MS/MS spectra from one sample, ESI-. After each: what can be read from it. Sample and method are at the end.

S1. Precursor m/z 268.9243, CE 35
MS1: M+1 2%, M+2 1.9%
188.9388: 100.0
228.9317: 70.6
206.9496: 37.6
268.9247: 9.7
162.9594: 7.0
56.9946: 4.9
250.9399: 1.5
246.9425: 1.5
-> Reads as inorganic or metal-containing ion. RT = 24.2 min

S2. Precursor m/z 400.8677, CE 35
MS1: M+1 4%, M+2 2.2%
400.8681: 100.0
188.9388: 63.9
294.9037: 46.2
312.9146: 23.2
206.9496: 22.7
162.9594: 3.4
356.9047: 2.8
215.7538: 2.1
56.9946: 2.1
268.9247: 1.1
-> Reads as inorganic or metal-containing ion. RT = 24.2 min

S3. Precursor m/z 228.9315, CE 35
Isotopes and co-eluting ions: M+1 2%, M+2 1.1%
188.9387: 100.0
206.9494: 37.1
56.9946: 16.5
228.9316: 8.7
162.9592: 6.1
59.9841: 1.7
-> Reads as inorganic or metal-containing ion. RT = 24.1 min

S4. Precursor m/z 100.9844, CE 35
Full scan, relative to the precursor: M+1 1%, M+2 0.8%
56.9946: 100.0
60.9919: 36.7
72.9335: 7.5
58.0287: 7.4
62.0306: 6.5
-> Precursor loses CO2 to 56.9946. RT = 24.1 min

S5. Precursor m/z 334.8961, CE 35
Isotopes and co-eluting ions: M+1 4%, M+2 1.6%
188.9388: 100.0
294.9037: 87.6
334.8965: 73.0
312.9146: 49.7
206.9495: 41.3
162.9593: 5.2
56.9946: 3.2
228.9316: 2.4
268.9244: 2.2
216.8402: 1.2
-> Reads as inorganic or metal-containing ion. RT = 24.2 min

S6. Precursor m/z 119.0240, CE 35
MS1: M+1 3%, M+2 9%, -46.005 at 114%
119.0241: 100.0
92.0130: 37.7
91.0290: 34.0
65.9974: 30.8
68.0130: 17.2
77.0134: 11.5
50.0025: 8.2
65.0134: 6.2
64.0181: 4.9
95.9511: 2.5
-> Precursor loses HCN to 92.0130, CO to 91.0290, C2H2O to 77.0134. By mass alone: 91.0290 C5H3N2-, 64.0181 C4H2N-. RT = 24.1 min

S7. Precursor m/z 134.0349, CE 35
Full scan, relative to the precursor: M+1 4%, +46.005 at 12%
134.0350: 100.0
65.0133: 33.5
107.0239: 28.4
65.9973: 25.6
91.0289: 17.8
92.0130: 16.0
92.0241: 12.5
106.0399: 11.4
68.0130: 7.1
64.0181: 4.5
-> Precursor loses HCN to 107.0239, CO to 106.0399, C2H2O to 92.0241, HNCO to 91.0289. By mass alone: 106.0399 C5H4N3-, 92.0241 C4H2N3-, 91.0289 C5H3N2-, 64.0181 C4H2N-. RT = 24.2 min

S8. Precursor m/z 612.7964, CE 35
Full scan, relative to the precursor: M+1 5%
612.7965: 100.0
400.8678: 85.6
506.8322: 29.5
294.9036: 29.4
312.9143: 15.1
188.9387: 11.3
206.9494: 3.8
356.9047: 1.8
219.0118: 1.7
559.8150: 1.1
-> Reads as inorganic or metal-containing ion. RT = 24.1 min

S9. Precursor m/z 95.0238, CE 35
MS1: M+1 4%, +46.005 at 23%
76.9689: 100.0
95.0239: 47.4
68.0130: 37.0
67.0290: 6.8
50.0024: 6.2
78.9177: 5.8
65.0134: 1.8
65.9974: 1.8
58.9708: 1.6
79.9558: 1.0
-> Precursor loses HCN to 68.0130. By mass alone: 68.0130 C3H2NO-, 67.0290 C3H3N2-. RT = 24.2 min

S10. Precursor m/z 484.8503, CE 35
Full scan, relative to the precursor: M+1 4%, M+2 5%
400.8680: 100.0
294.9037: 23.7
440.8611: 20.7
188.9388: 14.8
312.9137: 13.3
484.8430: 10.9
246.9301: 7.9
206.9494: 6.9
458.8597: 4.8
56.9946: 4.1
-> Reads as inorganic or metal-containing ion. RT = 24.2 min

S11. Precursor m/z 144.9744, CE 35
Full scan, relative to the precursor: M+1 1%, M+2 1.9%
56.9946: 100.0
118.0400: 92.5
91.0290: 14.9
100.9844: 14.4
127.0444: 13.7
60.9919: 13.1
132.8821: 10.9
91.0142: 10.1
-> Precursor loses CO2 to 100.9844. RT = 24.1 min

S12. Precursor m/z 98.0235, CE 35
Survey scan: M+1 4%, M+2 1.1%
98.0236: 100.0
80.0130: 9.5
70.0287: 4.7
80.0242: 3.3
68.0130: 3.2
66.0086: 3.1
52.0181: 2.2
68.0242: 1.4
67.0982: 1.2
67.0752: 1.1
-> Precursor loses H2O to 80.0130, CO to 70.0287, CH2O to 68.0130, CH2O2 to 52.0181. By mass alone: 80.0130 C4H2NO-, 70.0287 C3H4NO-, 68.0242 C2H2N3-, 68.0130 C3H2NO-. RT = 24.2 min

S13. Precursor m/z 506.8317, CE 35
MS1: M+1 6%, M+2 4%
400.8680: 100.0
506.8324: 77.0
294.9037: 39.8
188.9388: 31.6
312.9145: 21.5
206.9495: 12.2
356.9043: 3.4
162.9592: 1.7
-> Reads as inorganic or metal-containing ion. RT = 24.1 min

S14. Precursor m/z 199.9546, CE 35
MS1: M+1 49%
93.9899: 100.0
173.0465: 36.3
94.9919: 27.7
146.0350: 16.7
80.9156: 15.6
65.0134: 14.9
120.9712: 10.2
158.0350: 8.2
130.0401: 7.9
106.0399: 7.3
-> Unknown. RT = 24.2 min

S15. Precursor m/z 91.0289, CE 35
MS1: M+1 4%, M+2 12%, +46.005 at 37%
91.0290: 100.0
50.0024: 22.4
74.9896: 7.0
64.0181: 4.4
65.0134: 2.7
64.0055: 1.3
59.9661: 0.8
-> Precursor loses HCN to 64.0181. By mass alone: 64.0181 C4H2N-. RT = 24.2 min

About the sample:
Instrument: Q Exactive
Time: 24 hours
Material: marine particulate matter on filter
Treatment: 13C7,15N-labelled homarine
Latitude and longitude as deposited: 48.15 N, 123.01 W
Setting: Puget Sound seawater, 8 m depth, summer
Dose: 90 nM
Method: HILIC negative mode DDA
Dataset: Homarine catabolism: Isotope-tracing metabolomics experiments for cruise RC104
